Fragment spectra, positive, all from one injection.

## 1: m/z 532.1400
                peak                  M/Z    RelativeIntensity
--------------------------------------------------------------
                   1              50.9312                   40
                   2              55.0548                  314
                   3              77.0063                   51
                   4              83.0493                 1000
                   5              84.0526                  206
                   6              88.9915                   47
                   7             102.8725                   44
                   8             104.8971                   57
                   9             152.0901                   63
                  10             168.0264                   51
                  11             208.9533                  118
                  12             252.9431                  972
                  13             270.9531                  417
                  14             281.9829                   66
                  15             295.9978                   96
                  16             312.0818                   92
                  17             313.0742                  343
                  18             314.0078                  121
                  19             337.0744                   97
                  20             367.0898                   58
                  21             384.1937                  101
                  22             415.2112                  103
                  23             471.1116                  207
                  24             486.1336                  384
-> Mass differences fit CH2O2 to 486.1336. Small ions: 83.0493 C5H7O+, 55.0548 C4H7+. Eluted at 844 s.

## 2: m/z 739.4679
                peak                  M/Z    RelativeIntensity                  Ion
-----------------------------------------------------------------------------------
                   1              69.0703                   24
                   2              84.0809                   55            C5H10N+
                   3              86.0965                  261            C5H12N+
                   4              98.0965                   89            C6H12N+
                   5             112.0756                   60           C6H10NO+
                   6             135.0441                  223            C8H7O2+
                   7             161.0602                   21
                   8             370.2379                 1000         C23H32NO3+
                   9             371.2413                  131
-> Likely formula C23H31NO3 ([2M+H]+, ion C46H63N2O6+). Class: Benzodioxoles. This ion alone may not settle the call. Estimated probability 0.85. Eluted at 854 s.

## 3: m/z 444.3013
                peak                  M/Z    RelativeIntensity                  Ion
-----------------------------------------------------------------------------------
                   1              57.0704                  211              C4H9+
                   2              69.0702                   52              C5H9+
                   3              71.0857                  125             C5H11+
                   4              74.0968                   40
                   5              81.0702                   24
                   6              83.0857                   32
                   7              85.1013                  199             C6H13+
                   8              89.0598                 1000            C4H9O2+
                   9              90.0635                   31
                  10              96.0811                   27
                  11              97.1009                   44             C7H13+
                  12             107.0701                   33
                  13             109.1015                   60             C8H13+
                  14             120.0808                  382
                  15             133.0860                  334           C6H13O3+
                  16             149.8327                   25
                  17             151.0966                  782           C6H15O4+
                  18             180.1023                  104         C10H14NO2+
                  19             250.9394                   39
                  20             311.2941                  174
                  21             347.3163                  572 C20H43O4+ loss of H3NO3S
                  22             348.3188                   37
                  23             384.2928                   62
-> Tentative composition C20H46NO7S+. Class: Organic sulfuric acids and derivatives. Estimated probability 0.88. Eluted at 855 s.

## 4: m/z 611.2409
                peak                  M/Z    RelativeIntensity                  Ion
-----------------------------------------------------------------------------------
                   1              50.8958                   51
                   2              92.9337                   55
                   3             129.8586                   64
                   4             156.0039                   75
                   5             237.1852                  117          C15H25O2+
                   6             308.2567                   86
                   7             317.1144                 1000        C19H18NaO3+
                   8             318.1204                  121
                   9             371.1255                  876        C22H20NaO4+
                  10             502.1233                   67
                  11             611.2404                  966          precursor
-> Tentative composition C38H36NaO6+. Estimated probability 0.59. Eluted at 842 s.

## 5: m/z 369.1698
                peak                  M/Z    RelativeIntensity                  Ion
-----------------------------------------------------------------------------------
                   1             133.1011                   24
                   2             143.0857                   65            C11H11+
                   3             147.0806                   44           C10H11O+
                   4             149.0599                  261            C9H9O2+
                   5             161.0962                  130           C11H13O+
                   6             166.0780                   32
                   7             171.0804                   53           C12H11O+
                   8             171.1166                   27
                   9             184.0882                   45
                  10             189.0910                  130          C12H13O2+
                  11             199.1120                   26
                  12             203.0703                   41          C12H11O3+
                  13             215.0705                  340          C13H11O3+
                  14             215.1050                   81
                  15             217.0863                   52          C13H13O3+
                  16             229.0861                   29
                  17             233.0810                   67          C13H13O4+
                  18             241.0859                   95          C15H13O3+
                  19             243.1016                 1000          C15H15O3+
                  20             244.1050                   70
                  21             255.1015                   45          C16H15O3+
                  22             257.0817                   26
                  23             281.1167                   37
                  24             291.1382                   26
                  25             309.1479                   84 C20H21O3+ loss of C2H4O2
                  26             319.1328                   64 C21H19O3+ loss of CH6O2
                  27             337.1435                  155 C21H21O4+ loss of CH4O
                  28             369.1700                  131          precursor
-> Tentative composition C22H25O5+. Estimated probability 0.54. Eluted at 819 s.

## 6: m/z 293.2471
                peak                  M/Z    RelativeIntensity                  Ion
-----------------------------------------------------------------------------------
                   1              67.0546                  594              C5H7+
                   2              69.0704                   66              C5H9+
                   3              79.0544                   47              C6H7+
                   4              81.0700                  760              C6H9+
                   5              93.0702                   76              C7H9+
                   6              95.0856                 1000             C7H11+
                   7             107.0855                  149             C8H11+
                   8             109.1012                  491             C8H13+
                   9             115.9641                  144
                  10             121.1015                   78             C9H13+
                  11             123.1168                  258             C9H15+
                  12             131.0860                   55            C10H11+
                  13             133.1019                   47            C10H13+
                  14             135.1167                   72            C10H15+
                  15             137.1327                  157            C10H17+
                  16             149.1326                   44            C11H17+
                  17             151.1485                   59            C11H19+
                  18             159.1172                   63            C12H15+
                  19             161.1333                   62            C12H17+
                  20             173.1328                   77
                  21             187.1481                   45
                  22             229.9575                   84
                  23             243.2102                   92 C18H27+ loss of CH6O2
                  24             247.9664                   59
                  25             261.2199                   47 C18H29O+ loss of CH4O
                  26             277.0491                   65
                  27             278.0574                  341
                  28             293.2481                   73          precursor
-> Probably FA 18:3 methyl ester, C19H32O2, as [M+H]+. Estimated probability 0.72. Eluted at 859 s.

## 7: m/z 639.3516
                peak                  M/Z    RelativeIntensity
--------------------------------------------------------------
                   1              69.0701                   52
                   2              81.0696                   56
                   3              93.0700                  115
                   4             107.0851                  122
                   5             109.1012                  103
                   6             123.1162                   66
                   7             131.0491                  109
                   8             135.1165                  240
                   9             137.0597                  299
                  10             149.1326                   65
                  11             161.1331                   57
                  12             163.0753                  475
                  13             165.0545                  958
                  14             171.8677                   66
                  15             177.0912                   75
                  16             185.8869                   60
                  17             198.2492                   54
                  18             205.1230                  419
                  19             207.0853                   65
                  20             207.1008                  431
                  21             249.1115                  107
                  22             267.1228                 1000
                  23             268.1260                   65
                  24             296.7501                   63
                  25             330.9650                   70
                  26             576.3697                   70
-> Ranked ion formulas (unconfirmed): C37H51O9+ (score 0.66, explains 91%). If right, neutral C37H50O9, [M+H]+. Assuming C37H51O9+: main product ions: 267.1228 C14H19O5+, 249.1115 C14H17O4+, 207.1008 C12H15O3+, 207.0853 C8H15O6+, 205.1230 C13H17O2+, 177.0912 C11H13O2+, 165.0545 C9H9O3+, 163.0753 C10H11O2+, 161.1331 C12H17+, 149.1326 C11H17+, 137.0597 C8H9O2+, 135.1165 C10H15+, 131.0491 C9H7O+, 123.1162 C9H15+, 109.1012 C8H13+, 107.0851 C8H11+, 93.0700 C7H9+, 81.0696 C6H9+, 69.0701 C5H9+. Eluted at 820 s.

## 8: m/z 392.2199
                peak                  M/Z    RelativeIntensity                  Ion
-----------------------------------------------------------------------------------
                   1              50.9978                   21
                   2              57.0703                  213              C4H9+
                   3              67.0547                   70              C5H7+
                   4              71.0861                  112             C5H11+
                   5              79.0547                   65              C6H7+
                   6              81.0705                  117              C6H9+
                   7              91.0550                   46              C7H7+
                   8              95.0861                  134             C7H11+
                   9             103.1189                   33
                  10             104.0270                   28
                  11             107.0861                   39             C8H11+
                  12             109.1015                   33             C8H13+
                  13             111.9800                   26
                  14             113.9831                   30
                  15             123.1172                   29
                  16             133.1017                   30
                  17             149.0235                  784            C8H5O3+
                  18             150.0273                   46
                  19             158.8035                   27
                  20             167.0345                   46
                  21             167.1310                   32
                  22             211.2285                   31
                  23             290.2091                  331
                  24             392.2193                 1000          precursor
-> Tentative composition C23H31NNaO3+. This scan alone may not settle the call. Estimated probability 0.69. Eluted at 858 s.
Chance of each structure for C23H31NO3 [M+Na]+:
- O=C(C=CC=CCCCCCCc1ccc2c(c1)OCO2)N1CCCCC1 (15%)
- none of these (85%)

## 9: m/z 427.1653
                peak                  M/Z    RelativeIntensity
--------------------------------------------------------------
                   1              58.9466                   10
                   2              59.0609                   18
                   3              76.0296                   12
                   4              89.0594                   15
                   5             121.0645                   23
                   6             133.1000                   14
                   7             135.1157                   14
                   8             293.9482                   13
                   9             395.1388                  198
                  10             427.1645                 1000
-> Mass differences fit CH4O to 395.1388. Small ions: 89.0594 C4H9O2+, 59.0609 C2H7N2+. Ranked ion formulas (unconfirmed): C26H23N2O4+ (score 0.19, explains 60%). Eluted at 840 s.

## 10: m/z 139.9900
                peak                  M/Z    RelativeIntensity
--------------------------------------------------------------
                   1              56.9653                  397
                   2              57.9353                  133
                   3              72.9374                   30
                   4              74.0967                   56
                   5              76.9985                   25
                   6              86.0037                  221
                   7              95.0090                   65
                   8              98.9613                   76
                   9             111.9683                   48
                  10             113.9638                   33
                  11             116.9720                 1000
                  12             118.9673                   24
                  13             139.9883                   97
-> Likely inorganic or metal-containing ion. Estimated probability 0.80. Eluted at 835 s.

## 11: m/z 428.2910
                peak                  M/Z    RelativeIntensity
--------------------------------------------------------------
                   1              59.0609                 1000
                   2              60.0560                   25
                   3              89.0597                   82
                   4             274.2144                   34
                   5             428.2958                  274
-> Small ions: 89.0597 C4H9O2+, 59.0609 C2H7N2+. Ranked ion formulas (unconfirmed): C25H38N3O3+ (score 0.51, explains 62%). If right, neutral C25H37N3O3, [M+H]+. Eluted at 856 s.

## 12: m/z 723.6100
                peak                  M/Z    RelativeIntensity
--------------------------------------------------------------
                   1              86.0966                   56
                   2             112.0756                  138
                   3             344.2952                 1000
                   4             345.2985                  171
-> Small ions: 86.0966 C5H12N+. Ranked ion formulas (unconfirmed): C39H83N2O9+ (score 0.15, explains 77%). Eluted at 824 s.

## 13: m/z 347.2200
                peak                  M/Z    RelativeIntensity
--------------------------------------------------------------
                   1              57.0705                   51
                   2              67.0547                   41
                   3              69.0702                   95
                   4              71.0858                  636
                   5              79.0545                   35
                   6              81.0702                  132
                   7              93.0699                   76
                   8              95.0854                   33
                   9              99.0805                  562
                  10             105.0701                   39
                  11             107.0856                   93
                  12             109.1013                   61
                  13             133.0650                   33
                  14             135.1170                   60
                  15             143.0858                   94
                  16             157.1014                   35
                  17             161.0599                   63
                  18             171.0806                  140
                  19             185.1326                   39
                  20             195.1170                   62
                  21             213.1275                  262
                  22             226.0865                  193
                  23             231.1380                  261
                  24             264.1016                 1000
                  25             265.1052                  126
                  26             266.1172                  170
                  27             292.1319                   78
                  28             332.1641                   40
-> Small ions: 143.0858 C11H11+, 135.1170 C10H15+, 109.1013 C8H13+, 107.0856 C8H11+, 93.0699 C7H9+, 81.0702 C6H9+, 71.0858 C5H11+, 69.0702 C5H9+, 57.0705 C4H9+. Eluted at 835 s.

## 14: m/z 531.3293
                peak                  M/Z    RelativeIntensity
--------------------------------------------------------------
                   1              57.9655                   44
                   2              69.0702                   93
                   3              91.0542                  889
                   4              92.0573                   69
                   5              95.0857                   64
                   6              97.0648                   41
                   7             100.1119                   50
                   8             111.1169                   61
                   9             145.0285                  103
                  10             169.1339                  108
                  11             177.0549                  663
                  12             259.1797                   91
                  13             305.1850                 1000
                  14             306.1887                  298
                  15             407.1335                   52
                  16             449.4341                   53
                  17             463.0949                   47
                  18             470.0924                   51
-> Small ions: 169.1339 C9H17N2O+, 111.1169 C8H15+, 100.1119 C6H14N+, 95.0857 C7H11+, 91.0542 C7H7+, 69.0702 C5H9+. Possible markers: 91.0542 (benzyl or tropylium). Eluted at 859 s.

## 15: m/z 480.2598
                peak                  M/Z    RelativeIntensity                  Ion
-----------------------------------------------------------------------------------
                   1              69.0702                  497              C5H9+
                   2              81.0701                   64              C6H9+
                   3              93.0697                   51              C7H9+
                   4             115.0076                   36
                   5             121.1013                   61             C9H13+
                   6             139.1124                   45            C9H15O+
                   7             149.0234                  974            C8H5O3+
                   8             193.0497                  959           C10H9O4+
                   9             194.0545                   37
                  10             211.1324                  258          C12H19O3+
                  11             229.1438                  157          C12H21O4+
                  12             235.0962                  260          C13H15O4+
                  13             377.1623                  136
                  14             463.2327                 1000 C25H35O8+ loss of NH3
                  15             464.2355                  188
-> Tentative composition C25H38NO8+. Estimated probability 0.56. Eluted at 835 s.

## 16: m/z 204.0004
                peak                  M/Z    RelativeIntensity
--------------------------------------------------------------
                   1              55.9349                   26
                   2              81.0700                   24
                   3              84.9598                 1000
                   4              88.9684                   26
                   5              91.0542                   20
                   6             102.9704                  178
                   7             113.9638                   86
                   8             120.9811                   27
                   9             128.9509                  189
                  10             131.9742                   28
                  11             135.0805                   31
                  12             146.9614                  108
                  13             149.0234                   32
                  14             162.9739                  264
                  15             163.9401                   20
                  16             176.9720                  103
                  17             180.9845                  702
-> Likely inorganic or metal-containing ion. Estimated probability 0.80. Eluted at 848 s.

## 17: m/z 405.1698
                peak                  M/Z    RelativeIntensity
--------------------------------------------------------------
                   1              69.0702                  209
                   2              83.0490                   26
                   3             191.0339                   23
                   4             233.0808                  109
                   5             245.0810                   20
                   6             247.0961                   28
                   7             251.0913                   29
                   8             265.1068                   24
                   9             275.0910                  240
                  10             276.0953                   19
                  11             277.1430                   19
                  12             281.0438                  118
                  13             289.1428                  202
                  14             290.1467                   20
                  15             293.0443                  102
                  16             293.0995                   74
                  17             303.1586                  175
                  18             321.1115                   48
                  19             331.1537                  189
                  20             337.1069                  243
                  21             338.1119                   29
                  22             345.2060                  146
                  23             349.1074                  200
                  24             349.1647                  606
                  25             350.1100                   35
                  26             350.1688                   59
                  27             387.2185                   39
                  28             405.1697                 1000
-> Mass differences fit C4H8 to 349.1074, C5H8 to 337.1069. Small ions: 69.0702 C5H9+. Eluted at 815 s.

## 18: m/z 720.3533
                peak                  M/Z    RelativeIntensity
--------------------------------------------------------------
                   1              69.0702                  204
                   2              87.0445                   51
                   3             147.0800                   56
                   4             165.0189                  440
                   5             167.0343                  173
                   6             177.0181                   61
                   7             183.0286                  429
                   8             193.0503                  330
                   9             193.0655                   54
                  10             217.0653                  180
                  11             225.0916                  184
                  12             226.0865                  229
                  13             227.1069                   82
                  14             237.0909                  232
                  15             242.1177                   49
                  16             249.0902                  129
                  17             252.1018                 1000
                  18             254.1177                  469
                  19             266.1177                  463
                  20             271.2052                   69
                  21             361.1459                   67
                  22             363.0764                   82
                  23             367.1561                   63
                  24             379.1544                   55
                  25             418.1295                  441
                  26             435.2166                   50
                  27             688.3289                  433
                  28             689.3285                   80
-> Mass differences fit CH4O to 688.3289. Small ions: 87.0445 C4H7O2+, 69.0702 C5H9+. Ranked ion formulas (unconfirmed): C44H50NO8+ (score 0.31, explains 94%). Eluted at 825 s.

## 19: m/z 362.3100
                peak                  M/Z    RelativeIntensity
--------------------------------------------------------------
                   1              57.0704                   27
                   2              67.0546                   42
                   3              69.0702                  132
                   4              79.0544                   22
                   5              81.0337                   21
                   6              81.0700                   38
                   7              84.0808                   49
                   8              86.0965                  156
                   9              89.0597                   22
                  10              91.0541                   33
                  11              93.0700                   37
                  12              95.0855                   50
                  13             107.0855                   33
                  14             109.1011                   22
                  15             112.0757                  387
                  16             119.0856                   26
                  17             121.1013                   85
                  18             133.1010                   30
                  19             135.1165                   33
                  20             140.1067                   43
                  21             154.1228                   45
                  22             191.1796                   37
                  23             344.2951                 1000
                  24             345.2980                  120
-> Small ions: 121.1013 C9H13+, 86.0965 C5H12N+, 69.0702 C5H9+. Possible markers: 86.0965 (leucine or isoleucine immonium). Eluted at 818 s.

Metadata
Acquired on: Q-Exactive plus
Study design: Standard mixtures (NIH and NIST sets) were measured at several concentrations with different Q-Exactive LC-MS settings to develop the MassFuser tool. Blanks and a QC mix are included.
Method: MS1 resolution 17K, TOP8
Run type: standard
Dose: concentration level 1
Material: NIH standard mixture
Study: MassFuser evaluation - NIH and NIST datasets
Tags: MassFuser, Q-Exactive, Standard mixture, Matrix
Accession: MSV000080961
